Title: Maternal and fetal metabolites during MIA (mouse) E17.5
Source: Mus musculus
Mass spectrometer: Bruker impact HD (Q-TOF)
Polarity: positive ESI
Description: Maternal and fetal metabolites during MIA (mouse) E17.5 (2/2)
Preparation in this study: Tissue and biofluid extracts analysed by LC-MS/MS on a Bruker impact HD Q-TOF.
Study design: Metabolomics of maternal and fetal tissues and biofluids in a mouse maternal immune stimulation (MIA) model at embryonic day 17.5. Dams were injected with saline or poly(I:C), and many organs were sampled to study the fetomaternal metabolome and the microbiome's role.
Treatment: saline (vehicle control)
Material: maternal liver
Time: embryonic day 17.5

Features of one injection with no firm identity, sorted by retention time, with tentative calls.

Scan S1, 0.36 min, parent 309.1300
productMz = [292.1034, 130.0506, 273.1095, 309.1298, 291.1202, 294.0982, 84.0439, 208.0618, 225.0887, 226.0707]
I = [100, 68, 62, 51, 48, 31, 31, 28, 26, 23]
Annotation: [M+H]+ of C11H20N2O8; a weak lead is NC(=O)CCC(NCC(=O)C(O)C(O)C(O)CO)C(=O)O or something close to it. Estimated probability 0.50.
Possible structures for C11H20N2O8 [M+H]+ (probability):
NC(=O)CCC(NCC(=O)C(O)C(O)C(O)CO)C(=O)O: 0.38
none of these: 0.62
Peak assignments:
84.0439: C4H6NO+
130.0506: C5H8NO3+ (loss of C6H13NO5)
208.0618: C10H10NO4+ (loss of CH11NO4)
226.0707: C10H12NO5+ (loss of CH9NO3)
273.1095: C11H17N2O6+ (loss of 2 H2O)
291.1202: C11H19N2O7+ (loss of H2O)
292.1034: C11H18NO8+ (loss of NH3)
309.1298: C11H21N2O8+ precursor

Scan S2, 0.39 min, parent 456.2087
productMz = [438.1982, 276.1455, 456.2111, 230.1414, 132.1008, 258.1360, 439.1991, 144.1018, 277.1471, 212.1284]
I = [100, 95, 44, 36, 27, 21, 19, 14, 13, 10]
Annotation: Neutral losses: H2O to 438.1982, C6H12O6 to 276.1455, C12H20O10 to 132.1008.

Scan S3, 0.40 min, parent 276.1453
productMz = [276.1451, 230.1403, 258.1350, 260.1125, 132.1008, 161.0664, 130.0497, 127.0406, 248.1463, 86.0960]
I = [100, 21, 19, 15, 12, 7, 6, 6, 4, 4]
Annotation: Ion formula C12H22NO6+; adduct and structure open. A better scan would help confirm this. Estimated probability 0.93.
Peak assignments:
86.0960: C5H12N+ (loss of C7H10O6)
130.0497: C5H8NO3+ (loss of C7H14O3)
230.1403: C11H20NO4+ (loss of CH2O2)
258.1350: C12H20NO5+ (loss of H2O)
260.1125: C11H18NO6+ (loss of CH4)
276.1451: C12H22NO6+ precursor

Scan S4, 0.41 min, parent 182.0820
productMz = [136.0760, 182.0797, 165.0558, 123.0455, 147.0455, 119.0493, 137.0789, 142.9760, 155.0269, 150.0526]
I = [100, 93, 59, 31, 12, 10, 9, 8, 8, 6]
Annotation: Neutral losses: NH3 to 165.0558, H2O + NH3 to 147.0455, CH2O2 to 136.0760. Low-mass fragments fit 136.0760 C8H10NO+. Commonly read as 136.0760 (tyrosine immonium), though other structures fit.

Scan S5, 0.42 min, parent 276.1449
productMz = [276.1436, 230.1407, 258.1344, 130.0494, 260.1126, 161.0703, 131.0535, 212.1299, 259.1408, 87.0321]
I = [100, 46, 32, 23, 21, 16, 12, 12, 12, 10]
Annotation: Ion formula probably C12H22NO6+.

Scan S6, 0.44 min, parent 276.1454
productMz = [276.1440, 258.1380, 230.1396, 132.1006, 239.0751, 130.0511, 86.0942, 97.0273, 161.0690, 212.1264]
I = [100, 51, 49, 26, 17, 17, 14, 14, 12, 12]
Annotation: Ion formula C12H22NO6+; adduct and structure open. A better scan would help confirm this.

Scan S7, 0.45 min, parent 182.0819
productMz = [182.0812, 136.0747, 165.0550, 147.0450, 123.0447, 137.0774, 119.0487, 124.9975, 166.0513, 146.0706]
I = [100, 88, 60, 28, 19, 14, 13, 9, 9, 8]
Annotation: Ion formula C9H12NO3+; adduct and structure open. Likely class: Carboxylic acids and derivatives. A better scan would help confirm this. Estimated probability 0.98.
Peak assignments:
119.0487: C8H7O+ (loss of CH5NO2)
123.0447: C7H7O2+ (loss of C2H5NO)
147.0450: C9H7O2+ (loss of H2O + NH3)
165.0550: C9H9O3+ (loss of NH3)
182.0812: C9H12NO3+ precursor

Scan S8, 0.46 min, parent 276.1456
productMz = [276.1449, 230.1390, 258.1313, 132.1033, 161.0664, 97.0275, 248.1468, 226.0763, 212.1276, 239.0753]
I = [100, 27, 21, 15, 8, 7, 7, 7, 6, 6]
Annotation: Ion formula C12H22NO6+; adduct and structure open.

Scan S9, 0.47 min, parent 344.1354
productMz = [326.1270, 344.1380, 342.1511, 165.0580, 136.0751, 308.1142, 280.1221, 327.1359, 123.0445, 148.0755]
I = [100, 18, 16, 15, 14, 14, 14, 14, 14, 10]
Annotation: Ion formula C15H22NO8+; adduct and structure open. A better scan would help confirm this.

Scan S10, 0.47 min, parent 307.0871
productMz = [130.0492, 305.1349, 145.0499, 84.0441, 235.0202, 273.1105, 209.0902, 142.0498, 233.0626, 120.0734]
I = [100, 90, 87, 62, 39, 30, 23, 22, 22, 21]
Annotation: Low-mass fragments fit 142.0498 C6H8NO3+, 84.0441 C4H6NO+. Commonly read as 84.0441 (glutamate or glutamine fragment), though other structures fit.

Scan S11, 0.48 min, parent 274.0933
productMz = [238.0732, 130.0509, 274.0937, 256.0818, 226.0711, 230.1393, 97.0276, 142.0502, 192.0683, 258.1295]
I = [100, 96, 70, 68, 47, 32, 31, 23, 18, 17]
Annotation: Ion formula C11H16NO7+; adduct and structure open. A better scan would help confirm this. Estimated probability 0.97.
Possible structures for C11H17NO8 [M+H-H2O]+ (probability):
N-Fructosyl pyroglutamate, O=C(O)C1CCC(=O)N1CC1(O)OC(CO)C(O)C1O: 0.11
O=C(O)C1CCC(=O)N1CC1(O)OCC(O)C(O)C1O: 0.06
O=C(CN1C(=O)CCC1C(=O)O)C(O)C(O)C(O)CO: 0.04
none of these: 0.79
Peak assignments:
97.0276: C5H5O2+ (loss of C6H11NO5)
130.0509: C5H8NO3+ (loss of C6H8O4)
142.0502: C6H8NO3+ (loss of C5H8O4)
226.0711: C10H12NO5+ (loss of CH4O2)
256.0818: C11H14NO6+ (loss of H2O)
274.0937: C11H16NO7+ precursor

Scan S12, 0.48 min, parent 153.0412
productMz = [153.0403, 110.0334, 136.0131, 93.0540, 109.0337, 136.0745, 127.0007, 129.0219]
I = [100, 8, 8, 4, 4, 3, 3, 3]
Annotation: Ion formula probably C5H5N4O2+.

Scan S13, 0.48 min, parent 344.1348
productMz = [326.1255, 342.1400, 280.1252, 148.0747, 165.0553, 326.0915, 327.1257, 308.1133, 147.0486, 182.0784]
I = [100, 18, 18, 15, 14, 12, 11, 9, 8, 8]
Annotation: Ion formula probably C15H22NO8+. Estimated probability 0.63.
Possible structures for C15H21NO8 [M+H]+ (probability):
N-Fructosyl tyrosine, O=C(O)C(Cc1ccc(O)cc1)NCC1(O)OC(CO)C(O)C1O: 0.15
N-(1-deoxy-fructopyranos-1-yl)-tyrosine betaine, O=C(O)C(Cc1ccc(O)cc1)NCC1(O)OCC(O)C(O)C1O: 0.11
O=C(O)C(Cc1ccc(O)cc1)NCC(=O)C(O)C(O)C(O)CO: 0.06
none of these: 0.68
Peak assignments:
165.0553: C9H9O3+ (loss of C6H13NO5)
308.1133: C15H18NO6+ (loss of 2 H2O)
326.1255: C15H20NO7+ (loss of H2O)

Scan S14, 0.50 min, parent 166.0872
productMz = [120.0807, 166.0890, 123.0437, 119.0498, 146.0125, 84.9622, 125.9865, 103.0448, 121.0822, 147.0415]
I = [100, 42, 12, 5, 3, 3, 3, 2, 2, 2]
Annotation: Likely Phenylalanine, NC(Cc1ccccc1)C(=O)O (C9H11NO2, [M+H]+). Estimated probability 0.89.
Possible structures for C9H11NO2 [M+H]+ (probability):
Phenylalanine, NC(Cc1ccccc1)C(=O)O: 0.89
none of these: 0.11
Peak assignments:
119.0498: C8H7O+ (loss of CH5NO)
120.0807: C8H10N+ phenylalanine immonium
123.0437: C7H7O2+ (loss of C2H5N)

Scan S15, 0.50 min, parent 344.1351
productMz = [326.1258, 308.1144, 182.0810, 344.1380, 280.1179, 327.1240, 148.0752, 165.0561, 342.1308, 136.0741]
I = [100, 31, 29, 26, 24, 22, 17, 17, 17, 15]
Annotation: [M+H]+ of C15H21NO8; a weak lead is N-(1-deoxy-fructopyranos-1-yl)-tyrosine betaine, O=C(O)C(Cc1ccc(O)cc1)NCC1(O)OCC(O)C(O)C1O or something close to it. Estimated probability 0.50.
Possible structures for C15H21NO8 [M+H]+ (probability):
N-(1-deoxy-fructopyranos-1-yl)-tyrosine betaine, O=C(O)C(Cc1ccc(O)cc1)NCC1(O)OCC(O)C(O)C1O: 0.25
N-Fructosyl tyrosine, O=C(O)C(Cc1ccc(O)cc1)NCC1(O)OC(CO)C(O)C1O: 0.17
none of these: 0.58
Peak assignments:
148.0752: C9H10NO+ (loss of C6H12O7)
182.0810: C9H12NO3+ (loss of C6H10O5)
280.1179: C14H18NO5+ (loss of CH2O2 + H2O)
308.1144: C15H18NO6+ (loss of 2 H2O)
326.1258: C15H20NO7+ (loss of H2O)

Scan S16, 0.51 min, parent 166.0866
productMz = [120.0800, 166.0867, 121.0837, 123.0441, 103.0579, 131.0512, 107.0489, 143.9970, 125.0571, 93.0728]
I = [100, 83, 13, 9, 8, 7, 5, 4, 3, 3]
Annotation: Ion formula C9H12NO2+; adduct and structure open. A better scan would help confirm this.

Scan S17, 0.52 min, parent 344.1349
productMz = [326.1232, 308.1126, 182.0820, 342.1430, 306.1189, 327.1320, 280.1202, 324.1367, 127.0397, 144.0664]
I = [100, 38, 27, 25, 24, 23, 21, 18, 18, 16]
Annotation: Ion formula probably C15H22NO8+. Estimated probability 0.85.
Peak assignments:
127.0397: C6H7O3+
144.0664: C6H10NO3+
182.0820: C9H12NO3+ (loss of C6H10O5)
306.1189: C12H20NO8+ (loss of C3H2)
308.1126: C15H18NO6+ (loss of 2 H2O)
326.1232: C15H20NO7+ (loss of H2O)
327.1320: C15H21NO7+•

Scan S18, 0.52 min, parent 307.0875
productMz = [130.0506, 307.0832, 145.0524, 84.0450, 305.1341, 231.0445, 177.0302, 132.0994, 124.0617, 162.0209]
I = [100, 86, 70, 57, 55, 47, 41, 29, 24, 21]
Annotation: Low-mass fragments fit 84.0450 C4H6NO+. Commonly read as 84.0450 (glutamate or glutamine fragment), though other structures fit.

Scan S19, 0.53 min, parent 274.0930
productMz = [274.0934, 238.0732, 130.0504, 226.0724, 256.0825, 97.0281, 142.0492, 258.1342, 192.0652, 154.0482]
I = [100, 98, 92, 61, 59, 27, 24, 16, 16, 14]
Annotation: Ion formula C11H16NO7+; adduct and structure open. Estimated probability 0.99.
Possible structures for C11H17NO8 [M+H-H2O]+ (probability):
N-Fructosyl pyroglutamate, O=C(O)C1CCC(=O)N1CC1(O)OC(CO)C(O)C1O: 0.12
O=C(O)C1CCC(=O)N1CC1(O)OCC(O)C(O)C1O: 0.07
O=C(CN1C(=O)CCC1C(=O)O)C(O)C(O)C(O)CO: 0.04
none of these: 0.77
Peak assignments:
97.0281: C5H5O2+ (loss of C6H11NO5)
130.0504: C5H8NO3+ (loss of C6H8O4)
142.0492: C6H8NO3+ (loss of C5H8O4)
192.0652: C10H10NO3+ (loss of CH6O4)
226.0724: C10H12NO5+ (loss of CH4O2)
256.0825: C11H14NO6+ (loss of H2O)
274.0934: C11H16NO7+ precursor

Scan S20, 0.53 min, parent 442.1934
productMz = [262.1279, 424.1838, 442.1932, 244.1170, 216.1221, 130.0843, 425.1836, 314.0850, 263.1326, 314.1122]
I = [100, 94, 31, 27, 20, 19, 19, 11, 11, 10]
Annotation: Ion C17H32NO12+, likely [M+H]+ of C17H31NO12; structure open. A better scan would help confirm this. Estimated probability 0.92.
Peak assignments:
262.1279: C11H20NO6+ (loss of C6H12O6)
424.1838: C17H30NO11+ (loss of H2O)
442.1932: C17H32NO12+ precursor

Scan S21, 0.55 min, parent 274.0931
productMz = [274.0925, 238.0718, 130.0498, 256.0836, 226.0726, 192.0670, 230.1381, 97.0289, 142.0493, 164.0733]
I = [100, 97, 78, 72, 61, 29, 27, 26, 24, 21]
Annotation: Ion formula probably C11H16NO7+. Estimated probability 0.72.
Peak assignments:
97.0289: C5H5O2+ (loss of C6H11NO5)
130.0498: C5H8NO3+ (loss of C6H8O4)
142.0493: C6H8NO3+ (loss of C5H8O4)
226.0726: C10H12NO5+ (loss of CH4O2)
238.0718: C11H12NO5+ (loss of 2 H2O)
274.0925: C11H16NO7+ precursor

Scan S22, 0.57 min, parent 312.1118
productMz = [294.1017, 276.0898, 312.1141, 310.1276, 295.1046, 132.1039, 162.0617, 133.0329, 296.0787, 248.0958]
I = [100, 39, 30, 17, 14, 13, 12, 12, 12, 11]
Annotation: Neutral losses: H2O to 294.1017, 2 H2O to 276.0898, CH2O2 + H2O to 248.0958.

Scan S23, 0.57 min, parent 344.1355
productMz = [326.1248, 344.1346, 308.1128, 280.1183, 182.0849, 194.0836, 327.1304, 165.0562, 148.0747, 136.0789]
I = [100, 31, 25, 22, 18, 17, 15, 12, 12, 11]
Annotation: [M+H]+ of C15H21NO8; a weak lead is N-(1-deoxy-fructopyranos-1-yl)-tyrosine betaine, O=C(O)C(Cc1ccc(O)cc1)NCC1(O)OCC(O)C(O)C1O or something close to it. Likely class: Carboxylic acids and derivatives. Estimated probability 0.50.
Possible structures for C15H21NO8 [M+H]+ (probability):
N-(1-deoxy-fructopyranos-1-yl)-tyrosine betaine, O=C(O)C(Cc1ccc(O)cc1)NCC1(O)OCC(O)C(O)C1O: 0.25
N-Fructosyl tyrosine, O=C(O)C(Cc1ccc(O)cc1)NCC1(O)OC(CO)C(O)C1O: 0.17
none of these: 0.58
Peak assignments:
280.1183: C14H18NO5+ (loss of CH2O2 + H2O)
308.1128: C15H18NO6+ (loss of 2 H2O)
326.1248: C15H20NO7+ (loss of H2O)
344.1346: C15H22NO8+ precursor

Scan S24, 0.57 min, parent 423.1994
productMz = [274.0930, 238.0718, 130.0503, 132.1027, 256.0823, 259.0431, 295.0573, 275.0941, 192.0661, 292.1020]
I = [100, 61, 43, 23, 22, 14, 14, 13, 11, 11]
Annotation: Low-mass fragments fit 132.1027 C6H14NO2+, 130.0503 C5H8NO3+.

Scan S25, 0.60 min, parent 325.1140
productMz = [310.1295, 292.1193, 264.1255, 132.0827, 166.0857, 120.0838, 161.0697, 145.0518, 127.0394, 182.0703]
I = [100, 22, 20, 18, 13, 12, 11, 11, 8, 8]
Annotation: Ion formula probably C12H21O10+. Some main peaks are unassigned, so the spectrum may be mixed.

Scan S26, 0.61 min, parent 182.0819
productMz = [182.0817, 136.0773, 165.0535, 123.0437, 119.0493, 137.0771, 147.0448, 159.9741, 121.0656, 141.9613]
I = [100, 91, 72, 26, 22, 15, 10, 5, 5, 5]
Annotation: Ion formula C9H12NO3+; adduct and structure open. A better scan would help confirm this.

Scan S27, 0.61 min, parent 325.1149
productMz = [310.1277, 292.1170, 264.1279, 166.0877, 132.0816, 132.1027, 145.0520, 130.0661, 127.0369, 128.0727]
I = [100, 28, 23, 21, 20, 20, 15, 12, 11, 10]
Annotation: Ion formula probably C12H21O10+. A better scan would help confirm this. Some main peaks are unassigned, so the spectrum may be mixed.

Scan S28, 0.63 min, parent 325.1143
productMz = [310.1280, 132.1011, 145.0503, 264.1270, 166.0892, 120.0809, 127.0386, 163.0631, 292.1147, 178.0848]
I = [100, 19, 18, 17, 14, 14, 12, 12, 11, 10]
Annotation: Neutral losses: C6H12O6 to 145.0503. Low-mass fragments fit 120.0809 C8H10N+.

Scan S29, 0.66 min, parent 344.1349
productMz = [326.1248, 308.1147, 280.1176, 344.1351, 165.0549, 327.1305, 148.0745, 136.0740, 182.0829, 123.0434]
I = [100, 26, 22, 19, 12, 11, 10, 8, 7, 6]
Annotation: Likely N-Fructosyl tyrosine, O=C(O)C(Cc1ccc(O)cc1)NCC1(O)OC(CO)C(O)C1O or a close isomer (C15H21NO8, [M+H]+). Estimated probability 0.81.
Possible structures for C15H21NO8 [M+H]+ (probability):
N-(1-deoxy-fructopyranos-1-yl)-tyrosine betaine, O=C(O)C(Cc1ccc(O)cc1)NCC1(O)OCC(O)C(O)C1O: 0.18
N-Fructosyl tyrosine, O=C(O)C(Cc1ccc(O)cc1)NCC1(O)OC(CO)C(O)C1O: 0.17
O=C(O)C(Cc1ccc(O)cc1)NCC(=O)C(O)C(O)C(O)CO: 0.03
none of these: 0.62
Peak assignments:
123.0434: C7H7O2+
165.0549: C9H9O3+ (loss of C6H13NO5)
280.1176: C14H18NO5+ (loss of CH2O2 + H2O)
308.1147: C15H18NO6+ (loss of 2 H2O)
326.1248: C15H20NO7+ (loss of H2O)
344.1351: C15H22NO8+ precursor

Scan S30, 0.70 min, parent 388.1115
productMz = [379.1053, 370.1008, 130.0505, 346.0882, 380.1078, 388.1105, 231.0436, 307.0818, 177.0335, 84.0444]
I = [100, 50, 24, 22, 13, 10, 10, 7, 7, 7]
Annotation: Neutral losses: H2O to 370.1008. Low-mass fragments fit 130.0505 C5H8NO3+, 84.0444 C4H6NO+.

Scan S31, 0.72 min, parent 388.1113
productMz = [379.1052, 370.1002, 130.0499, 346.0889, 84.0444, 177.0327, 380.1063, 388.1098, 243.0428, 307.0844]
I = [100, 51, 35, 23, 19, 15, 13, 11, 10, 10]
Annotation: Neutral losses: H2O to 370.1002. Low-mass fragments fit 130.0499 C5H8NO3+, 84.0444 C4H6NO+. Commonly read as 84.0444 (glutamate or glutamine fragment), though other structures fit.

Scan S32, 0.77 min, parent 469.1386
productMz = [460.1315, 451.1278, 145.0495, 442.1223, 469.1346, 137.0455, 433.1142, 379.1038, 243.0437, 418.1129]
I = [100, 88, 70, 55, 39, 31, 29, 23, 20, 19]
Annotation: Neutral losses: H2O to 451.1278.

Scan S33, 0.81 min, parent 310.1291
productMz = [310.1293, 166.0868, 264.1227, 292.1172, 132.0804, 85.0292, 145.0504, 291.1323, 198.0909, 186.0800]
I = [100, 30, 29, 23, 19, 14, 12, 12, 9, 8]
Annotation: Ion formula C15H20NO6+; adduct and structure open.

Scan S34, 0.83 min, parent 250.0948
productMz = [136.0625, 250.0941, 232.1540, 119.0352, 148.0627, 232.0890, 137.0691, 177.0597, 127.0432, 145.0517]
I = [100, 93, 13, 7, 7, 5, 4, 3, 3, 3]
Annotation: Ion formula probably C10H12N5O3+. A better scan would help confirm this. Estimated probability 0.78.
Peak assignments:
119.0352: C5H3N4+ (loss of C5H9NO3)
136.0625: C5H6N5+ (loss of C5H6O3)
148.0627: C6H6N5+ (loss of C4H6O3)
250.0941: C10H12N5O3+ precursor
